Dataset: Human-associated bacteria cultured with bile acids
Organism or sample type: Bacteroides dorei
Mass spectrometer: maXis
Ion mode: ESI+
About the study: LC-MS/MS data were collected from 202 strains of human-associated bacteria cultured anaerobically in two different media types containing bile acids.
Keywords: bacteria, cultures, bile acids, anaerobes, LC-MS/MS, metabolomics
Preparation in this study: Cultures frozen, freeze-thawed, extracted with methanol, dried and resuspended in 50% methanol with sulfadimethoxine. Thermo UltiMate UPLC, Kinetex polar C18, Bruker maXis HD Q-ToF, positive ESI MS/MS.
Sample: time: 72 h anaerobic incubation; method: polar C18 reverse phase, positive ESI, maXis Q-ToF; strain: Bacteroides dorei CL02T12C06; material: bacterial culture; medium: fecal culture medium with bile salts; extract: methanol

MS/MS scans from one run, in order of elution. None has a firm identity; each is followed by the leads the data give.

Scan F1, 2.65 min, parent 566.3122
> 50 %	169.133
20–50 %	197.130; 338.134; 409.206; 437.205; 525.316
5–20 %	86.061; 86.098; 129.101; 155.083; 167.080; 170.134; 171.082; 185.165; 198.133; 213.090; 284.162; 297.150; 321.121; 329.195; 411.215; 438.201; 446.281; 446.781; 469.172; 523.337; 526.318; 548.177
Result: Low-mass fragments fit 86.061 C4H8NO+.

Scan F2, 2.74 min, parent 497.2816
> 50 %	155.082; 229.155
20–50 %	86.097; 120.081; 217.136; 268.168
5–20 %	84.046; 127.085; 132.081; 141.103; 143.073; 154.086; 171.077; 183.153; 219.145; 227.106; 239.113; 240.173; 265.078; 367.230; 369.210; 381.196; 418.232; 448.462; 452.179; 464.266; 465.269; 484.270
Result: Likely formula C23H37N5O7 ([M+H]+, ion C23H38N5O7+). What was isolated is the M+1 isotope of that ion. Estimated probability 0.71.

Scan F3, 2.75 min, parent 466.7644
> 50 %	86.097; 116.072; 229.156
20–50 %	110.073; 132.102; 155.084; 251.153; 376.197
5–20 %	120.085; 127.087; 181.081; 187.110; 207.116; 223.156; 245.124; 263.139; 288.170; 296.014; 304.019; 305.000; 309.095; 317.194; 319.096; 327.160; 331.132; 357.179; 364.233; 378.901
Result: Low-mass fragments fit 116.072 C5H10NO2+, 86.097 C5H12N+.

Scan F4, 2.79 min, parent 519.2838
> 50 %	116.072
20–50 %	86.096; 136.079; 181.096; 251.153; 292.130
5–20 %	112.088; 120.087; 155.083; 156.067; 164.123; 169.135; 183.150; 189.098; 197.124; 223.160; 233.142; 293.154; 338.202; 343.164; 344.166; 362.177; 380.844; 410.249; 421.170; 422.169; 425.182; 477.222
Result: Low-mass fragments fit 169.135 C9H17N2O+, 156.067 C7H10NO3+, 116.072 C5H10NO2+.

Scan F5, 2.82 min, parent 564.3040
> 50 %	120.082 [C8H10N+]
20–50 %	86.098 [C5H12N+]; 188.143; 217.098 [C12H13N2O2+]; 258.146 [C11H20N3O4+]; 263.108 [C18H15O2+]; 320.123 [C10H18N5O7+]; 387.210 [C25H27N2O2+]; 405.217
5–20 %	84.082 [C5H10N+]; 86.060; 87.101; 143.120; 165.099 [C4H13N4O3+]; 173.054; 175.087 [C10H11N2O+]; 245.090 [C8H13N4O5+]; 245.189 [C12H25N2O3+]; 246.126; 275.102; 286.143; 292.130 [C14H18N3O4+]; 303.097; 321.127; 400.246 [C19H34N3O6+]; 405.261 [C19H37N2O7+]; 406.220 [C17H32N3O8+]; 540.272
Result: Best ion formula, uncertain: C27H42N5O8+. Estimated probability 0.57.

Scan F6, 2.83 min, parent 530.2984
> 50 %	155.083 [C7H11N2O2+]; 229.156 [C11H21N2O3+]
20–50 %	127.088 [C6H11N2O+]
5–20 %	120.082 [C8H10N+]; 183.152; 230.158; 245.127; 274.156 [C15H20N3O2+]; 284.140 [C16H18N3O2+]
≤ 5 %	86.060; 86.096; 128.087; 136.077 [C8H10NO+]; 167.082; 225.106; 275.157 [C19H19N2+]; 285.144; 286.057; 301.089; 302.148; 324.977; 371.206; 376.218; 387.350; 388.085; 427.666; 472.075; 486.068
Result: [M+H]+ of C27H39N5O6; a weak lead is CCC(C)C(NC(=O)C1CCCN1C(=O)C(Cc1ccccc1)NC(=O)C1CCCN1C(=O)CN)C(=O)O or something close to it. Estimated probability 0.52.
Chance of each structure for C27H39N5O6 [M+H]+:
- 20% CCC(C)C(NC(=O)C1CCCN1C(=O)C(Cc1ccccc1)NC(=O)C1CCCN1C(=O)CN)C(=O)O
- 13% CC(C)CC(NC(=O)C1CCCN1C(=O)C(Cc1ccccc1)NC(=O)C1CCCN1C(=O)CN)C(=O)O
- 67% something else

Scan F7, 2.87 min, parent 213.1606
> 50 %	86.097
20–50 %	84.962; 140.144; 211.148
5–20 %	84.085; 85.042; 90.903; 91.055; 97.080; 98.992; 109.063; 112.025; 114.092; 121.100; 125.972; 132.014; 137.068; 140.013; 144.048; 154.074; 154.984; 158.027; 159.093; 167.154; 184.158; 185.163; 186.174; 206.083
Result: Best ion formula, uncertain: C11H21N2O2+. Much of the strong signal is not assigned to this ion.

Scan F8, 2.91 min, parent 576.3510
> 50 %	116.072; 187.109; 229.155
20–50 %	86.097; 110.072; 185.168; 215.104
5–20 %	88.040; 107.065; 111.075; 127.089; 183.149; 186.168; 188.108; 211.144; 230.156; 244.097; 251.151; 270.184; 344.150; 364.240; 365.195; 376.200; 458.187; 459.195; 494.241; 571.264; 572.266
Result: Low-mass fragments fit 116.072 C5H10NO2+, 88.040 C3H6NO2+, 86.097 C5H12N+.

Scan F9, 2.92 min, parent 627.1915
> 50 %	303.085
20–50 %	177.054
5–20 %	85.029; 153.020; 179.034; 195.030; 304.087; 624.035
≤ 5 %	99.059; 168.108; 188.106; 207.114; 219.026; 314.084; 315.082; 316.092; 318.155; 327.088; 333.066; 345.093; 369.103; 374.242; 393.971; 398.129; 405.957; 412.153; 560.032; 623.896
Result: The ion is C28H35O16+. This scan alone may not settle the call.

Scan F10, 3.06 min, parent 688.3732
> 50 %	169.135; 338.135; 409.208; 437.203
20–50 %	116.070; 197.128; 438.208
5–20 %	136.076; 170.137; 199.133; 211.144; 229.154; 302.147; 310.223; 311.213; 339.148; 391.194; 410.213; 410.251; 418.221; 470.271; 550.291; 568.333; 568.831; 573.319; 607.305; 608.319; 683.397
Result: Low-mass fragments fit 169.135 C9H17N2O+, 116.070 C5H10NO2+.

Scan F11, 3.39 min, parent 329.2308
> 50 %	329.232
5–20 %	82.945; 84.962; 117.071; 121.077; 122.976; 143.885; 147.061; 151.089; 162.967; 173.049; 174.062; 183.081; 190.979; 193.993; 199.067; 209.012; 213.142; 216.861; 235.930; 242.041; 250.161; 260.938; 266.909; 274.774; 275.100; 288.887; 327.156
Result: Low-mass fragments fit 121.077 C7H9N2+, 117.071 C9H9+.

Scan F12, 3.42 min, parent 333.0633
> 50 %	333.063 [precursor]
20–50 %	130.065 [C9H8N+]
5–20 %	92.049 [C6H6N+]; 135.081 [C9H11O+]; 136.063 [C7H8N2O+•]; 155.052; 170.052 [C7H10N2OS+•]; 177.050 [C9H9N2S+]; 212.032 [C10H7NNaO3+]; 213.985; 217.924
≤ 5 %	81.072; 108.049; 144.081 [C10H10N+]; 173.060; 177.125; 189.129; 195.979 [C4H3N3NaO3S+]; 220.022 [C6H5N4NaO4+•]; 231.995; 234.125; 234.996; 236.037 [C9H11NNaO3S+]; 290.869; 291.939; 299.128; 311.158; 312.079
Result: [M+Na]+ of C12H14N4O4S; probably Sulfadimethoxine, COc1cc(NS(=O)(=O)c2ccc(N)cc2)nc(OC)n1 or a near isomer. This ion alone may not settle the call. Estimated probability 0.72.

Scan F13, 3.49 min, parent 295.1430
> 50 %	120.082 [C8H10N+]
5–20 %	77.040 [C6H5+]; 84.958; 85.040 [C3H5N2O+]; 91.055 [C7H7+]; 105.065; 105.078; 116.935; 122.030; 131.069; 132.075; 165.103 [C9H13N2O+]; 171.098; 176.048; 177.081; 182.064; 207.949; 216.908; 222.133; 223.128; 227.062; 230.050; 232.938; 234.015; 250.122; 251.076; 259.012
≤ 5 %	148.081
Result: Likely formula C18H18N2O2 ([M+H]+, ion C18H19N2O2+). This scan alone may not settle the call. Estimated probability 0.75.

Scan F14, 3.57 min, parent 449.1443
> 50 %	287.092 [C16H15O5+]
20–50 %	153.020; 161.062; 288.098
5–20 %	100.947; 154.028; 162.064; 163.117; 179.036 [C9H7O4+]; 203.987; 227.974; 286.879; 289.094; 349.327; 350.825; 356.202
≤ 5 %	137.059; 158.012; 206.901; 218.085; 247.964; 263.113 [C11H19O7+]; 279.909; 320.045; 353.154; 384.169; 407.060; 441.849
Result: [M+H]+ of C22H24O10; a weak lead is Isosakuranin, COc1ccc(C2CC(=O)c3c(O)cc(OC4OC(CO)C(O)C(O)C4O)cc3O2)cc1 or something close to it. Estimated probability 0.58.
Chance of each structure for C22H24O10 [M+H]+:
- 17% Isosakuranin, COc1ccc(C2CC(=O)c3c(O)cc(OC4OC(CO)C(O)C(O)C4O)cc3O2)cc1
- 83% something else

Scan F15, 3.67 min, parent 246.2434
> 50 %	246.244 [precursor]
20–50 %	88.077 [C4H10NO+]; 106.087 [C4H12NO2+]; 228.234 [C14H30NO+]
5–20 %	93.074; 139.084; 156.013; 165.044; 178.981; 202.219 [C12H28NO+]
≤ 5 %	76.929; 102.094; 115.060; 120.088; 122.060; 145.066; 146.961; 152.018; 154.079; 161.048; 172.079; 172.113; 173.089; 178.137; 191.068; 203.042; 216.050; 229.238
Result: The ion is C14H32NO2+. Estimated probability 0.98.
Chance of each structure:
- 30% Myristic acid, CCCCCCCCCCCCCC(=O)O as [M+NH4]+
- 14% 2-[decyl(2-hydroxyethyl)amino]ethanol, CCCCCCCCCCN(CCO)CCO as [M+H]+
- 56% something else
